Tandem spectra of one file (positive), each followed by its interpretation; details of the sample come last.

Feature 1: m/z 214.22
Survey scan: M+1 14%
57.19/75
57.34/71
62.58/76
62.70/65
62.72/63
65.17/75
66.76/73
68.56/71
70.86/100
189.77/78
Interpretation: Ion formula probably C13H28NO+. This spectrum alone may not be enough to confirm it. RT 0.0 min. CE 30.

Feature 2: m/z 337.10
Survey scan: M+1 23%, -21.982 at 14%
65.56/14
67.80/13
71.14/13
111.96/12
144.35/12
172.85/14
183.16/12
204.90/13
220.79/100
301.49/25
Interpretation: Ion formula probably C18H18NaO5+. Another ion of the same compound would help confirm this. RT 0.0 min. CE 30.

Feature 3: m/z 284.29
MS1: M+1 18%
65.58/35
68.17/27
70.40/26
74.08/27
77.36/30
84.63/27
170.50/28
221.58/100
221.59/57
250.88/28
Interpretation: Ion formula probably C18H38NO+. Another ion of the same compound would help confirm this. RT 0.0 min. CE 30.

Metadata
Instrument: Thermo Q Exactive HF-X Orbitrap
Sample: run type: pooled QC; method: reversed phase C30, polarity switching; material: Blood (plasma); chromatography: Reversed phase; Thermo Accucore C30 (150 x 2.1 mm, 2.6 µm); sample source: Plasma VLDL Fraction
Title: Lipidomics characterization from plasma VLDL fractions isolated from human PNPLA3 wild type and human PNPLA3(I148M) knock in mice.
